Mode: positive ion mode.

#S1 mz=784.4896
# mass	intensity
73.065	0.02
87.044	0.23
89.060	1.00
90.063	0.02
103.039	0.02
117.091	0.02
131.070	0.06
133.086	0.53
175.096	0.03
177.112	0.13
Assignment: Likely HO-PEG17-OH, OCCOCCOCCOCCOCCOCCOCCOCCOCCOCCOCCOCCOCCOCCOCCOCCOCCO (C34H70O18, [M+NH4]+). Class: Organooxygen compounds. Confidence 0.87. RT = 199 s.
Fragment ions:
87.044 = C4H7O2+
89.060 = C4H9O2+ (piece *CCOCCO)
131.070 = C6H11O3+
177.112 = C8H17O4+ (piece *CCOCCOCCOCCO)
Structure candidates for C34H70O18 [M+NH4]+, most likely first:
0.87 HO-PEG17-OH, OCCOCCOCCOCCOCCOCCOCCOCCOCCOCCOCCOCCOCCOCCOCCOCCOCCO
0.13 none of these

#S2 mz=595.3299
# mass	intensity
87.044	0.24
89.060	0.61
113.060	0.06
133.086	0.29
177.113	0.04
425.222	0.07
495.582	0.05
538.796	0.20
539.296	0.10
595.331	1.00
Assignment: Ion C26H52NaO13+, likely [M+Na]+ of C26H52O13; structure open. Another ion of the same compound would help confirm this. Confidence 0.82. RT = 201 s.
Fragment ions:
87.044 = C4H7O2+
89.060 = C4H9O2+
113.060 = C6H9O2+
177.113 = C8H17O4+
595.331 = C26H52NaO13+ (precursor)

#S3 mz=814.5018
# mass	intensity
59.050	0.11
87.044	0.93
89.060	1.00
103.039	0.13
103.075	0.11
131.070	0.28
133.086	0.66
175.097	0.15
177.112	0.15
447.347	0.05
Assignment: Ion C35H76NO19+, likely [M+NH4]+ of C35H72O19; structure open. A better scan would help confirm this. Confidence 0.82. RT = 202 s.
Fragment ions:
59.050 = C3H7O+
87.044 = C4H7O2+
89.060 = C4H9O2+
103.039 = C4H7O3+
103.075 = C5H11O2+
131.070 = C6H11O3+
175.097 = C8H15O4+
177.112 = C8H17O4+
447.347 = C28H47O4+
Structure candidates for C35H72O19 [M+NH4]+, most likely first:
0.06 OCCOCCOCCOCCOCCOCCOCCOCCOCCOCCOCCOCCOCCOCCOCCOCCOCC(O)CO (in silico)
0.04 OCCOCCOCCOCCOCC(COCCOCCOCCO)(COCCOCCOCCOCCO)COCCOCCOCCOCCO
0.90 none of these

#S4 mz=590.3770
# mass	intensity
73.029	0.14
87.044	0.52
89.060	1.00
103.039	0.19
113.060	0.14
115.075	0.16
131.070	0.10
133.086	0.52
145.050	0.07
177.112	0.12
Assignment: Tentative composition C26H56NO13+. Confidence 0.68. RT = 202 s.
Fragment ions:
73.029 = C3H5O2+
87.044 = C4H7O2+
89.060 = C4H9O2+
103.039 = C4H7O3+
113.060 = C6H9O2+
115.075 = C6H11O2+
131.070 = C6H11O3+
145.050 = C6H9O4+
177.112 = C8H17O4+
Structure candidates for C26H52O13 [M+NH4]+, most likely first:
0.34 C=COCCOCCOCCOCCOCCOCCOCCOCCOCCOCCOCCOCCO
0.04 CC(C)(C)OC(=O)COCCOCCOCCOCCOCCOCCOCCOCCOCCOCCO
0.62 none of these

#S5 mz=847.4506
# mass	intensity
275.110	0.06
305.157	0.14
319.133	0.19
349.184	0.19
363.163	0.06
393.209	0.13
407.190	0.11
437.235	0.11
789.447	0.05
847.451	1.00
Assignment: Tentative composition C36H72NaO20+. Another ion of the same compound would help confirm this. Confidence 0.63. RT = 203 s.
Fragment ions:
275.110 = C10H20NaO7+
305.157 = C12H26NaO7+
319.133 = C21H19O3+
363.163 = C14H28NaO9+
393.209 = C16H34NaO9+
437.235 = C18H38NaO10+
847.451 = C36H72NaO20+ (precursor)

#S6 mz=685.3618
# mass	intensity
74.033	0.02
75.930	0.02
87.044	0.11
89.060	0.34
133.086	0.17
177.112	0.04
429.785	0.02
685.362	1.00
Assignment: Ion C29H58NaO16+, likely [M+Na]+ of C29H58O16; structure open. Class: Carboxylic acids and derivatives. Another ion of the same compound would help confirm this. Confidence 0.74. RT = 203 s.
Fragment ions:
87.044 = C4H7O2+
89.060 = C4H9O2+
177.112 = C8H17O4+
685.362 = C29H58NaO16+ (precursor)

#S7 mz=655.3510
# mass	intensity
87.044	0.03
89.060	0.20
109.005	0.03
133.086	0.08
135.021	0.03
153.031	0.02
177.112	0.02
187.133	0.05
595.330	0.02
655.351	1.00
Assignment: Ion C28H56NaO15+, likely [M+Na]+ of C28H56O15; structure open. Another ion of the same compound would help confirm this. Confidence 0.83. RT = 204 s.
Fragment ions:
87.044 = C4H7O2+
89.060 = C4H9O2+
177.112 = C8H17O4+
187.133 = C10H19O3+
595.330 = C26H52NaO13+ (loss of C2H4O2)
655.351 = C28H56NaO15+ (precursor)

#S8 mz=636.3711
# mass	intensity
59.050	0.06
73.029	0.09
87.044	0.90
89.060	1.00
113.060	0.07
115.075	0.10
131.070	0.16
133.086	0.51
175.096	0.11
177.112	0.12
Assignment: By mass alone: 131.070 C6H11O3+, 115.075 C6H11O2+, 89.060 C4H9O2+, 87.044 C4H7O2+, 73.029 C3H5O2+, 59.050 C3H7O+. Ranked ion formulas (unconfirmed): C34H54NO10+ (score 0.12, explains 93%). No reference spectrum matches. RT = 204 s

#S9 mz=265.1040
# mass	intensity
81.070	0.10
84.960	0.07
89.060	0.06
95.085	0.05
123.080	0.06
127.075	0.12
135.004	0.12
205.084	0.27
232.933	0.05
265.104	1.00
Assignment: Ion C12H18NaO5+, likely [M+Na]+ of C12H18O5; structure open. Confidence 0.77. RT = 205 s.
Fragment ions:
81.070 = C6H9+
89.060 = C4H9O2+
95.085 = C7H11+
123.080 = C8H11O+
127.075 = C7H11O2+
205.084 = C10H14NaO3+ (loss of C2H4O2)
265.104 = C12H18NaO5+ (precursor)

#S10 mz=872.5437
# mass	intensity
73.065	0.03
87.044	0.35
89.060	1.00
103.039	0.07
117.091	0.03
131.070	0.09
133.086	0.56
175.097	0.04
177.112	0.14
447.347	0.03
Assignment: Likely OCCOCCOCCOCCOCCOCCOCCOCCOCCOCCOCCOCCOCCOCCOCCOCCOCCOCCOCCO (C38H78O20, [M+NH4]+). Class: Organooxygen compounds. Confidence 0.73. RT = 206 s.
Fragment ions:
87.044 = C4H7O2+
89.060 = C4H9O2+ (piece *CCOCCO)
103.039 = C4H7O3+
131.070 = C6H11O3+
175.097 = C8H15O4+
177.112 = C8H17O4+ (piece *CCOCCOCCOCCO)
Structure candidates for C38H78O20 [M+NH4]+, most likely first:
0.73 OCCOCCOCCOCCOCCOCCOCCOCCOCCOCCOCCOCCOCCOCCOCCOCCOCCOCCOCCO
0.27 none of these

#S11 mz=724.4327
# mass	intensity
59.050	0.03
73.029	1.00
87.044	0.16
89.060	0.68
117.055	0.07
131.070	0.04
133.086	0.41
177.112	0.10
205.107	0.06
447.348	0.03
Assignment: Ion C31H66NO17+, likely [M+NH4]+ of C31H62O17; structure open. Class: Carboxylic acids and derivatives. Confidence 0.82. RT = 207 s.
Fragment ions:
73.029 = C3H5O2+
87.044 = C4H7O2+
89.060 = C4H9O2+
117.055 = C5H9O3+
131.070 = C6H11O3+
177.112 = C8H17O4+
205.107 = C9H17O5+
Structure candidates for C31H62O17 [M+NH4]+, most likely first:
0.15 O=C(O)CCOCCOCCOCCOCCOCCOCCOCCOCCOCCOCCOCCOCCOCCOCCO
0.10 O=COCCOCCOCCOCCOCCOCCOCCOCCOCCOCCOCCOCCOCCOCCOCCO (in silico)
0.08 COC(=O)COCCOCCOCCOCCOCCOCCOCCOCCOCCOCCOCCOCCOCCOCCO
0.67 none of these

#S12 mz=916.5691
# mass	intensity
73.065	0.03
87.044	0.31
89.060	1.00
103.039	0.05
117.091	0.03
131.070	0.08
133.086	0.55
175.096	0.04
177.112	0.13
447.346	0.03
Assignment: Likely OCCOCCOCCOCCOCCOCCOCCOCCOCCOCCOCCOCCOCCOCCOCCOCCOCCOCCOCCOCCO (C40H82O21, [M+NH4]+). Class: Organooxygen compounds. Confidence 0.77. RT = 209 s.
Fragment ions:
87.044 = C4H7O2+
89.060 = C4H9O2+ (piece *CCOCCO)
103.039 = C4H7O3+
131.070 = C6H11O3+
177.112 = C8H17O4+ (piece *CCOCCOCCOCCO)
Structure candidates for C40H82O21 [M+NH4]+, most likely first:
0.77 OCCOCCOCCOCCOCCOCCOCCOCCOCCOCCOCCOCCOCCOCCOCCOCCOCCOCCOCCOCCO
0.23 none of these

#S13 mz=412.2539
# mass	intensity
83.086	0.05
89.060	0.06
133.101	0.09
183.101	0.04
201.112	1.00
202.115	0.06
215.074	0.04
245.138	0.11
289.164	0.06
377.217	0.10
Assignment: Ion C18H38NO9+, likely [M+NH4]+ of C18H34O9; structure open. Confidence 0.82. RT = 209 s.
Fragment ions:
83.086 = C6H11+
89.060 = C4H9O2+
201.112 = C10H17O4+
377.217 = C18H33O8+ (loss of H2O + NH3)
Structure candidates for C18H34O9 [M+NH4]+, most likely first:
0.15 O=C(O)CCCCCCC(=O)OCCOCCOCCOCCOCCO (in silico)
0.85 none of these

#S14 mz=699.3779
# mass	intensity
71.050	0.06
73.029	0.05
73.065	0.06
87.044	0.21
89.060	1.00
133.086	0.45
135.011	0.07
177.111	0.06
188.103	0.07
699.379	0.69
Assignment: Tentative composition C30H60NaO16+. Another ion of the same compound would help confirm this. Confidence 0.73. RT = 209 s.
Fragment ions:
71.050 = C4H7O+
73.029 = C3H5O2+
73.065 = C4H9O+
87.044 = C4H7O2+
89.060 = C4H9O2+
177.111 = C8H17O4+
699.379 = C30H60NaO16+ (precursor)

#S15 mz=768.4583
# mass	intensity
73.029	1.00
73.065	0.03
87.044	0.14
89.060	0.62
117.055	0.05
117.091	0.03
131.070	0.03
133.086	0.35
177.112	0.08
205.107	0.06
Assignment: Ion C33H70NO18+, likely [M+NH4]+ of C33H66O18; structure open. Confidence 0.77. RT = 211 s.
Fragment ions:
73.029 = C3H5O2+
87.044 = C4H7O2+
89.060 = C4H9O2+
117.055 = C5H9O3+
177.112 = C8H17O4+
205.107 = C9H17O5+
Structure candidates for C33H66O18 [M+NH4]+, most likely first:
0.20 O=C(O)CCOCCOCCOCCOCCOCCOCCOCCOCCOCCOCCOCCOCCOCCOCCOCCO
0.11 COC(=O)COCCOCCOCCOCCOCCOCCOCCOCCOCCOCCOCCOCCOCCOCCOCCO
0.09 O=COCCOCCOCCOCCOCCOCCOCCOCCOCCOCCOCCOCCOCCOCCOCCOCCO (in silico)
0.60 none of these

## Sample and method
Sample origin: Homo sapiens
Mass spectrometer: Q Exactive
Study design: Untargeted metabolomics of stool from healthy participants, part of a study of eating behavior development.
Sample metadata: material: stool; extract: ethanol-water (9:1); clinical group: healthy; method: C18 RP-UHPLC, Q Exactive, positive mode
Dataset: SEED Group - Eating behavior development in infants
